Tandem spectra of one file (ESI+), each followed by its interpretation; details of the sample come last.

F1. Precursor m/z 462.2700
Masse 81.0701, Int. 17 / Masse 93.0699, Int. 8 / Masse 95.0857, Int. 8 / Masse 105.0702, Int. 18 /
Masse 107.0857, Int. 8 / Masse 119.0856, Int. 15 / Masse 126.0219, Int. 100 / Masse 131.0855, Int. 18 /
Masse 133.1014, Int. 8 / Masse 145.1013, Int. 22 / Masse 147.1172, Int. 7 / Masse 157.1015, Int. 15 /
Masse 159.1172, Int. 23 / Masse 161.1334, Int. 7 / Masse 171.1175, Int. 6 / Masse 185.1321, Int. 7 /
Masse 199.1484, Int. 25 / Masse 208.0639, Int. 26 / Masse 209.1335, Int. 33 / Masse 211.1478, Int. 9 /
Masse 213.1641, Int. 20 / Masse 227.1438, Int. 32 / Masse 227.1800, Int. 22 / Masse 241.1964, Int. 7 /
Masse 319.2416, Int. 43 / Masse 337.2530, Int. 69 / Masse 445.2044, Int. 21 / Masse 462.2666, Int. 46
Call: Ion formula probably C26H40NO4S+. Confidence 0.64. Elutes at 4.5 min.
Peak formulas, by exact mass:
81.0701 C6H9+
93.0699 C7H9+
95.0857 C7H11+
105.0702 C8H9+
107.0857 C8H11+
119.0856 C9H11+
126.0219 C2H8NO3S+
131.0855 C10H11+
133.1014 C10H13+
145.1013 C11H13+
147.1172 C11H15+
157.1015 C12H13+
159.1172 C12H15+
161.1334 C12H17+
171.1175 C13H15+
185.1321 C14H17+
199.1484 C15H19+
208.0639 C7H14NO4S+
209.1335 C16H17+
211.1478 C16H19+
213.1641 C16H21+
227.1438 C16H19O+
227.1800 C17H23+
241.1964 C18H25+
319.2416 C24H31+
337.2530 C24H33O+
462.2666 precursor

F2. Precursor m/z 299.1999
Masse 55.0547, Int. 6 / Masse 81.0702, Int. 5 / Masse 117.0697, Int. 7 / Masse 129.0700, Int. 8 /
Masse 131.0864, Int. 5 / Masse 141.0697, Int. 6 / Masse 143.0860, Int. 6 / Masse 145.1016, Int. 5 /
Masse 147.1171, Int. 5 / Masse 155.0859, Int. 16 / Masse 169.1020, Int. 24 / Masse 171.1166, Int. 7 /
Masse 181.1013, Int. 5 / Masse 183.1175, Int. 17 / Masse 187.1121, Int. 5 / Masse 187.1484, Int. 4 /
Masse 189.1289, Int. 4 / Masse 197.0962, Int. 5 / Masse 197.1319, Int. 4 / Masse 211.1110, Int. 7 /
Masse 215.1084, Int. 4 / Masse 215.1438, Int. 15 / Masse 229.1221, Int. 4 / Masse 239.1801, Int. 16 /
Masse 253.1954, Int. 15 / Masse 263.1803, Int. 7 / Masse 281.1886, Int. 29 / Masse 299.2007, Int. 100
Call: The ion is C20H27O2+. Confidence 1.00. Elutes at 4.6 min.
Peak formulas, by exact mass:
55.0547 C4H7+
81.0702 C6H9+
117.0697 C9H9+
129.0700 C10H9+
131.0864 C10H11+
141.0697 C11H9+
143.0860 C11H11+
145.1016 C11H13+
147.1171 C11H15+
155.0859 C12H11+
169.1020 C13H13+
171.1166 C13H15+
181.1013 C14H13+
183.1175 C14H15+
187.1121 C13H15O+
187.1484 C14H19+
197.0962 C14H13O+
197.1319 C15H17+
215.1438 C15H19O+ (C5H8O lost)
229.1221 C15H17O2+ (C5H10 lost)
239.1801 C18H23+ (C2H4O2 lost)
253.1954 C19H25+ (CH2O2 lost)
263.1803 C20H23+ (2 H2O lost)
299.2007 precursor

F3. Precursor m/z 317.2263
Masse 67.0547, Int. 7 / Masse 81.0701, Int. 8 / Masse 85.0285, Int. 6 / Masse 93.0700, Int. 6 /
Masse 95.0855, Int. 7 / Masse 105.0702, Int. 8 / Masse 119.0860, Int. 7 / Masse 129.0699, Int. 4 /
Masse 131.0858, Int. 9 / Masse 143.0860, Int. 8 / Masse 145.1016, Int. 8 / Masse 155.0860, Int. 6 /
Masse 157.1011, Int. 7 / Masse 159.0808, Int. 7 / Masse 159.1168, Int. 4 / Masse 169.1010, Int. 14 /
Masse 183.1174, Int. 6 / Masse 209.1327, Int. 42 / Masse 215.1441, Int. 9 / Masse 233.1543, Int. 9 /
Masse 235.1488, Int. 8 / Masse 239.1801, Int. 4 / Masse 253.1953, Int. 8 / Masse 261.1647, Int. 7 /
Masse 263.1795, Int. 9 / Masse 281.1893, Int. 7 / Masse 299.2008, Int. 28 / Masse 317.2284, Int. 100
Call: Reads as calcium adduct ion (CaC18H33N2+). Confidence 0.51. Elutes at 4.6 min.

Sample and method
Species: Mus musculus
Mass spectrometer: Q Exactive
Material: duodenum
Extract: methanol-water (1:1)
Method: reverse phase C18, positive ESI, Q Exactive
Project: ABX 3D Mouse Plates 1-16
